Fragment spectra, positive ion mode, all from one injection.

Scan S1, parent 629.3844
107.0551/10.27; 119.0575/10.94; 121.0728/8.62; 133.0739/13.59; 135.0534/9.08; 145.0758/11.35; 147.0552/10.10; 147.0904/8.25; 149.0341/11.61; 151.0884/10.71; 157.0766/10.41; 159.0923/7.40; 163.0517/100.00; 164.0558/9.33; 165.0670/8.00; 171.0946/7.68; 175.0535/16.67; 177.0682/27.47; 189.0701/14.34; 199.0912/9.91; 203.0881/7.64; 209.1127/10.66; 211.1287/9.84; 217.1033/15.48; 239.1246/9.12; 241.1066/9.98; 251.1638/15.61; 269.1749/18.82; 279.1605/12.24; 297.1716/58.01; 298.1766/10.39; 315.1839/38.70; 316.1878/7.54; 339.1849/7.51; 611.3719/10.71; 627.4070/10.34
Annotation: Precursor loses H2O to 611.3719. Elutes at 437 s.

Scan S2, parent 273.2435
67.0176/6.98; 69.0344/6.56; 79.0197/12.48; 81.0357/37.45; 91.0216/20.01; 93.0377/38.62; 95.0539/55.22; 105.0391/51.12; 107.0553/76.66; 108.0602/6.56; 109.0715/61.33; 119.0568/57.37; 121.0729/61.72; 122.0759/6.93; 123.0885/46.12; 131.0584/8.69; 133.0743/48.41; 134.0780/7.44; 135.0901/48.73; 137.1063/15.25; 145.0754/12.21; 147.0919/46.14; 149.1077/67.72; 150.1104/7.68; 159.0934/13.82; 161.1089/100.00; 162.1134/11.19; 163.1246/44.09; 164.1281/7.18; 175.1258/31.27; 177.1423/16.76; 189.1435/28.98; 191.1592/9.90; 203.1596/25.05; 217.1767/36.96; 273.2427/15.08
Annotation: By mass alone: 67.0176 C4H3O+. Elutes at 439 s.

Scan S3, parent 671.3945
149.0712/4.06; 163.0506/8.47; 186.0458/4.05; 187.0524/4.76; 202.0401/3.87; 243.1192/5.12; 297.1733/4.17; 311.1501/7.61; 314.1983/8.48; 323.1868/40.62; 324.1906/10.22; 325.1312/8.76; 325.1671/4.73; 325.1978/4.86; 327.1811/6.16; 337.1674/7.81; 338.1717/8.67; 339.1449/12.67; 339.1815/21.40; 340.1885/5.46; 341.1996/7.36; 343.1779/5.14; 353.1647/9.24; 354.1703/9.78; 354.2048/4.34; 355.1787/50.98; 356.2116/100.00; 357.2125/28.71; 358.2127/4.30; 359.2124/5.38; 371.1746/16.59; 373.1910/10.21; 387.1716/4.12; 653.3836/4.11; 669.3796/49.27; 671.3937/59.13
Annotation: Candidate ion formulas, none certain: C34H59N2O9S+, score 0.09. Elutes at 438 s.

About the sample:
Source: Sarcophyton glaucum
Mass spectrometer: maXis
Run details: material: soft coral tissue, dried; method: C18 reverse phase, ESI positive, maXis; genotype: clade D; latitude and longitude as deposited: 7.54 N, 134.47 E; extract: dichloromethane-methanol (1:1)
Data set: Sarcophyton coral samples from Palau
Keywords: coral
